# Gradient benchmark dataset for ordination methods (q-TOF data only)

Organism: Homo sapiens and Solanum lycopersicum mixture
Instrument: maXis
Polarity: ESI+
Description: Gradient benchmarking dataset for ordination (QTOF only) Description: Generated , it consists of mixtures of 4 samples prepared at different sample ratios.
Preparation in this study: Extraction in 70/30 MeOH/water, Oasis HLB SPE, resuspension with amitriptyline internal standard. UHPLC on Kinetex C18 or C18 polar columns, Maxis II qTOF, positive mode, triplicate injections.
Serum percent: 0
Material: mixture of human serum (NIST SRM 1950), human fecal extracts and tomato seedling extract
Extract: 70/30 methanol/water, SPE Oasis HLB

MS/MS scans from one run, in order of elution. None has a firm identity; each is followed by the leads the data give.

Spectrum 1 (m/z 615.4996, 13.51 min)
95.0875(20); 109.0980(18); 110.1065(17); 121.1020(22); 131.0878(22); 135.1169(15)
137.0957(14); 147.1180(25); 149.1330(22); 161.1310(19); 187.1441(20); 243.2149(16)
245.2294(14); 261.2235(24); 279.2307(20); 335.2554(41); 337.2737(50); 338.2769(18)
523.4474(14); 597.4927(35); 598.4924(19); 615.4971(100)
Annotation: Ion formula C39H67O5+; adduct and structure open. This scan alone may not settle the call.

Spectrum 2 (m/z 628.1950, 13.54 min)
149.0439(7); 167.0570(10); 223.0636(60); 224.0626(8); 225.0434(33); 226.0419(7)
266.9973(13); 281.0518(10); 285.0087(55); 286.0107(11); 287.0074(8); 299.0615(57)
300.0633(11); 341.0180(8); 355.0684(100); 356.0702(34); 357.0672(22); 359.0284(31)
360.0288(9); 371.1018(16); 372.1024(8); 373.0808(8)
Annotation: Likely siloxane background ion. Confidence 0.95.

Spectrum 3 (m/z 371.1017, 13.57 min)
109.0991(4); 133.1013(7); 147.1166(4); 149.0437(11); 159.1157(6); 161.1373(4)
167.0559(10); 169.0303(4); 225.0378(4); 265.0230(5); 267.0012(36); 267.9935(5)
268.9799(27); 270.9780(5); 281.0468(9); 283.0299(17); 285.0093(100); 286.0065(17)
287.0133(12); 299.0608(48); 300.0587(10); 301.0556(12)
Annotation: Likely siloxane background ion. Confidence 0.95.

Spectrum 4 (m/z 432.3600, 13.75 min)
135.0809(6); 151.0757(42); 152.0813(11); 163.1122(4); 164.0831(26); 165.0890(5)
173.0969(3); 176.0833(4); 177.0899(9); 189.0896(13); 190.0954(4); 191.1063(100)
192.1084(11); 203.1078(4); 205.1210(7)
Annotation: Fragments with one fitting formula: 151.0757 C9H11O2+, 135.0809 C9H11O+. Ranked ion formulas (unconfirmed): C24H51NO3P+ (71% of fragment height).

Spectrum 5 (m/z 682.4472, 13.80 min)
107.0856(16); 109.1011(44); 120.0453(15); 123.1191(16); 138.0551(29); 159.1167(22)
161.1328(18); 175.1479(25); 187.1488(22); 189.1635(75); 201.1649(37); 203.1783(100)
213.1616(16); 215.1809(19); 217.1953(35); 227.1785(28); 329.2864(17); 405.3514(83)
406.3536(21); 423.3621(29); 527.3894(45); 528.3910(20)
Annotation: [M+H]+ of C44H59NO5; a weak lead is 7-Epizucchini factor A, CC1(COC(=O)c2ccccc2)CCC2(C)CCC3(C)C4=C(CCC3(C)C2C1)C1(C)CCC(OC(=O)c2ccc(N)cc2)C(C)(C)C1CC4O or something close to it. Confidence 0.51.
Annotated peaks: 527.3894 C37H51O2+; 423.3621 C30H47O+; 405.3514 C30H45+; 227.1785 C17H23+; 217.1953 C16H25+; 203.1783 C15H23+; 189.1635 C14H21+; 187.1488 C14H19+; 175.1479 C13H19+; 161.1328 C12H17+; 159.1167 C12H15+; 138.0551 C7H8NO2+; 109.1011 C8H13+; 107.0856 C8H11+
Structure candidates for C44H59NO5 [M+H]+, most likely first: 7-Epizucchini factor A, CC1(COC(=O)c2ccccc2)CCC2(C)CCC3(C)C4=C(CCC3(C)C2C1)C1(C)CCC(OC(=O)c2ccc(N)cc2)C(C)(C)C1CC4O (0.25); none of these (0.75)

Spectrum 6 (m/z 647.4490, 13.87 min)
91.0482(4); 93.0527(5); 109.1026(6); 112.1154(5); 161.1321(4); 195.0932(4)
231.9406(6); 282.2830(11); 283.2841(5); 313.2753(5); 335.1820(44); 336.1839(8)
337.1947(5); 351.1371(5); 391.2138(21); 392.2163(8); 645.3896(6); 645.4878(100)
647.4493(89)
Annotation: Tentative composition C36H64NaO8+. This scan alone may not settle the call.

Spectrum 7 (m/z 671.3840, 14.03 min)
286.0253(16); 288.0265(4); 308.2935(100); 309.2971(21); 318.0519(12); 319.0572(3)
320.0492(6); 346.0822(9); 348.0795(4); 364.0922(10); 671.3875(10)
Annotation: Tentative composition C38H56ClN2O6+. Confidence 0.57.
Annotated peaks: 671.3875 C38H56ClN2O6+ (precursor); 364.0922 C18H19ClNO5+; 346.0822 C18H17ClNO4+; 318.0519 C16H13ClNO4+; 308.2935 C20H38NO+; 288.0265 C11H11ClNO6+; 286.0253 C15H9ClNO3+
Structure candidates for C38H55ClN2O6 [M+H]+, most likely first: CCCCCCCCC=CCCCCCCCC(=O)NCCOCc1nc(C)c(C(=O)OC)c(-c2ccccc2Cl)c1C(=O)OCC (in silico) (0.21); none of these (0.79)

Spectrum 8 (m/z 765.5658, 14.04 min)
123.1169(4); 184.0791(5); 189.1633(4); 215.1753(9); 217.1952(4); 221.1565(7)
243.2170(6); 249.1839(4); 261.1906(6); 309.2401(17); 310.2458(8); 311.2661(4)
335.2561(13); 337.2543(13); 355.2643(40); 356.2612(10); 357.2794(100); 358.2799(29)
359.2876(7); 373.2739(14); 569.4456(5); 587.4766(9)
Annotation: Ion C48H77O7+, likely [M+H]+ of C48H76O7; structure open. This scan alone may not settle the call. Confidence 0.70.
Annotated peaks: 373.2739 C24H37O3+; 357.2794 C24H37O2+; 355.2643 C24H35O2+; 335.2561 C21H35O3+; 309.2401 C19H33O3+; 217.1952 C16H25+; 189.1633 C14H21+
Structure candidates, most likely first: CC(CCC(=O)OC1CCC2(C)C(C1)CC(O)C1C2CCC2(C)C(C(C)CCC(=O)O)CCC12)C1CCC2C3C(=O)CC4CC(O)CCC4(C)C3CCC12C as [M+H]+ (0.16); CC(CCC(=O)O)C1CCC2C3C(O)CC4CC(OC(=O)CCC(C)C5CCC6C7C(O)CC8CC(O)CCC8(C)C7CC(O)C56C)CCC4(C)C3CCC12C as [M+H-H2O]+ (0.06); none of these (0.78)

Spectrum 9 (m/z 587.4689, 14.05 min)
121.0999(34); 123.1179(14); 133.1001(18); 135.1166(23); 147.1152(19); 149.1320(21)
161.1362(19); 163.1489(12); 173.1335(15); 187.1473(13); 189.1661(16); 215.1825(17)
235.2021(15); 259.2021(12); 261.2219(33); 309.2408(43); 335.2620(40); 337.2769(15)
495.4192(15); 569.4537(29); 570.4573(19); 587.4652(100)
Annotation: Tentative composition C37H63O5+. This scan alone may not settle the call.

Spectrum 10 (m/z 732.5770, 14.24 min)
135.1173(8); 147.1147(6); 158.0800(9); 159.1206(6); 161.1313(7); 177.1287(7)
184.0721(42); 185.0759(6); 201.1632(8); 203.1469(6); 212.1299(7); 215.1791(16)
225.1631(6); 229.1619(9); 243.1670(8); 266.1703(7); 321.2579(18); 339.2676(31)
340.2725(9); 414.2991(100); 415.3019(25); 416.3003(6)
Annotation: Fragments with one fitting formula: 161.1313 C12H17+, 135.1173 C10H15+.

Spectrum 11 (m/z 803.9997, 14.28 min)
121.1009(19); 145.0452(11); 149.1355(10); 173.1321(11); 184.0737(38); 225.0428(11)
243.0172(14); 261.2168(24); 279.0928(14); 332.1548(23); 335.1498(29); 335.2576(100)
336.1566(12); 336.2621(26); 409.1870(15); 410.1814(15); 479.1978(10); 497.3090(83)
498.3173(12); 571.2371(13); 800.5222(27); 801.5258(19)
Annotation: Fragments with one fitting formula: 173.1321 C13H17+, 121.1009 C9H13+.

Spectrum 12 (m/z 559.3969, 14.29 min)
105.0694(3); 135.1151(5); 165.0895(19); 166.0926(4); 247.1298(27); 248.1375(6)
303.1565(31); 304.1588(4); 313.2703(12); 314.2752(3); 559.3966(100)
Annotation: Tentative composition C32H56NaO6+.
Annotated peaks: 559.3966 C32H56NaO6+ (precursor); 303.1565 C16H24NaO4+; 247.1298 C13H20NaO3+; 105.0694 C8H9+

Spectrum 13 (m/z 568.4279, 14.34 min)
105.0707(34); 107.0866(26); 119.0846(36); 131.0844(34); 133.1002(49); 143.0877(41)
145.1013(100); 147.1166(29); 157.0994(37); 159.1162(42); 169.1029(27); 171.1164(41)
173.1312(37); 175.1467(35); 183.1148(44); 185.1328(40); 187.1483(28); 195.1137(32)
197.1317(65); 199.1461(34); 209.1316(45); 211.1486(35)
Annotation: Fragments with one fitting formula: 171.1164 C13H15+, 159.1162 C12H15+, 147.1166 C11H15+, 145.1013 C11H13+, 133.1002 C10H13+, 119.0846 C9H11+.

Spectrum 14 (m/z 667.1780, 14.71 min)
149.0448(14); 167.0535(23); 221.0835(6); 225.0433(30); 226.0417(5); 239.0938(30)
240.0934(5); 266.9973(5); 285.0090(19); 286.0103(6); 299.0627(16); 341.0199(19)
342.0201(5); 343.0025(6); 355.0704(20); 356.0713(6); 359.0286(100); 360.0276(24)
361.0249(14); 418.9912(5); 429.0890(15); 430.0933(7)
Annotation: Likely siloxane background ion. Confidence 0.95.

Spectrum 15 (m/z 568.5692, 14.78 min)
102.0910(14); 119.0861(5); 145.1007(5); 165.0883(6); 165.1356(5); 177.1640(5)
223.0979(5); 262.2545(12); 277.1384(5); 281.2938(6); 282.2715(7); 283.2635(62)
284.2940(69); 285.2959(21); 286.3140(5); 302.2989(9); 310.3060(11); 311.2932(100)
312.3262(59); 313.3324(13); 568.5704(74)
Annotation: Ranked ion formulas (unconfirmed): C36H74NO3+ (64% of fragment height). If right, neutral C36H73NO3, [M+H]+. Assuming C36H74NO3+: fragment formulas: 312.3262 C20H42NO+, 311.2932 C20H39O2+, 284.2940 C18H38NO+, 283.2635 C18H35O2+, 177.1640 C13H21+, 145.1007 C11H13+, 119.0861 C9H11+, 102.0910 C5H12NO+.

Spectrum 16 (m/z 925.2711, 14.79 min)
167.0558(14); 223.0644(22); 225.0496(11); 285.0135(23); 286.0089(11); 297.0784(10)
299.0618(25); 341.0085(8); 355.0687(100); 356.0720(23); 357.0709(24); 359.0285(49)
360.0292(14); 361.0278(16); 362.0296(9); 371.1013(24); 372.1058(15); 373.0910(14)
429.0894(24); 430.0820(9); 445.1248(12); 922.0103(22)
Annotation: Likely siloxane background ion. Confidence 0.95.

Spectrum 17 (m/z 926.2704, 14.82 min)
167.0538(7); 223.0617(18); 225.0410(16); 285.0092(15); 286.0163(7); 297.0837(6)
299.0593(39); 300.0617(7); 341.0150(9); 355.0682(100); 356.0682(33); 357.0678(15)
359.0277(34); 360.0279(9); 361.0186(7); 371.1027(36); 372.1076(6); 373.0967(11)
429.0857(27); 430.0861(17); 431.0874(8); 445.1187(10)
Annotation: Likely siloxane background ion. Confidence 0.95.

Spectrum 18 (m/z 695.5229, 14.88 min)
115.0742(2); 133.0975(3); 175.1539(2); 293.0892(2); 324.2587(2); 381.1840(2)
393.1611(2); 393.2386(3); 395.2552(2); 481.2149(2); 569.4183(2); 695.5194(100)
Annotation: Ion formula C42H72NaO6+; adduct and structure open. This ion alone may not settle the call.

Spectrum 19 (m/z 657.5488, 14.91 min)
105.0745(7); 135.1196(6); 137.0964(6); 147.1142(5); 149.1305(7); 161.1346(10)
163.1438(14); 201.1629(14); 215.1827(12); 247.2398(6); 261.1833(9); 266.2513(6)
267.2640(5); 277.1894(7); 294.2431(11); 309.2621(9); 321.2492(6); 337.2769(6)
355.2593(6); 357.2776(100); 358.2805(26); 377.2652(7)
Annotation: Ion C42H73O5+, likely [M+H]+ of C42H72O5; structure open. This scan alone may not settle the call. Confidence 0.71.
Annotated peaks: 357.2776 C24H37O2+; 261.1833 C17H25O2+; 201.1629 C15H21+; 137.0964 C9H13O+
Structure candidates for C42H72O5 [M+H]+, most likely first: CCCCCCCCC=CCCCCCCCC(=O)OC1CCC2(C)C(CCC3C2CC(O)C2(C)C(C(C)CCC(=O)O)CCC32)C1 (0.13); CCCCCCCCC=CCCCCCCCC(=O)OC1CCC2(C)C(C1)CC(O)C1C2CCC2(C)C(C(C)CCC(=O)O)CCC12 (in silico) (0.09); CCCCCCCCC=CCCCCCCCC(=O)OC1CC2CC(O)CCC2(C)C2CCC3(C)C(C(C)CCC(=O)O)CCC3C12 (0.04); none of these (0.74)

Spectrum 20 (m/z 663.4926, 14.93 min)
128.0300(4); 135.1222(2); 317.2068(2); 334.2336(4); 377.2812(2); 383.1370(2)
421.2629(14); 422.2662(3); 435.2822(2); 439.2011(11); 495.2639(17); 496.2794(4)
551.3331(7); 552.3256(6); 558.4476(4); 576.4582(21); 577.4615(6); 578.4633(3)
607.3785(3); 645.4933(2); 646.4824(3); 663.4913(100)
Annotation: Ion C36H68N2NaO7+, likely [M+Na]+ of C36H68N2O7; structure open.

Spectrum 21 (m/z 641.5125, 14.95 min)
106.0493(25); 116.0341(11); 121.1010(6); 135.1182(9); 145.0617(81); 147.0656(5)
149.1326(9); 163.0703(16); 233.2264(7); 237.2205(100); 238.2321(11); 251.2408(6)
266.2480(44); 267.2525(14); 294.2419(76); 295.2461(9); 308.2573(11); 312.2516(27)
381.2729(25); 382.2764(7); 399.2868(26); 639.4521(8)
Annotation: Ion C36H69N2O7+, likely [M+H]+ of C36H68N2O7; structure open. Class: Carboxylic acids and derivatives. Confidence 0.97.
Annotated peaks: 399.2868 C21H39N2O5+; 381.2729 C21H37N2O4+; 312.2516 C18H34NO3+; 308.2573 C19H34NO2+; 294.2419 C18H32NO2+; 266.2480 C17H32NO+; 237.2205 C16H29O+; 233.2264 C17H29+; 163.0703 C5H11N2O4+; 149.1326 C11H17+; 121.1010 C9H13+; 116.0341 C4H6NO3+; 106.0493 C3H8NO3+
Structure candidates for C36H68N2O7 [M+H]+, most likely first: Topostin D (D640), CCCCCCCCCCCCCC(CC(=O)NCC(=O)NC(CO)C(=O)O)OC(=O)CCCCCCCCCCCC(C)C (0.21); CC(C)CCCCCCCCCCCC(=O)OC(CCCCCCCCCCC(C)C)CC(=O)NCC(=O)NC(CO)C(=O)O (0.20); NAGlySer 15:0/16:0, CCCCCCCCCCCCCCC(=O)OC(CCCCCCCC)CCCCCCC(=O)NCC(=O)NC(CO)C(=O)O (0.13); none of these (0.46)

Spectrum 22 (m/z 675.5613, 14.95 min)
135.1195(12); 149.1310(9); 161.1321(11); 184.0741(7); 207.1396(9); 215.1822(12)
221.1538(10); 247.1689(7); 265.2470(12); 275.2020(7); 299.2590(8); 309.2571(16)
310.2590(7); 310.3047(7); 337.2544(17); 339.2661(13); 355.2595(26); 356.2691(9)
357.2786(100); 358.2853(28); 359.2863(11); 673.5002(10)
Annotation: Fragments with one fitting formula: 161.1321 C12H17+.
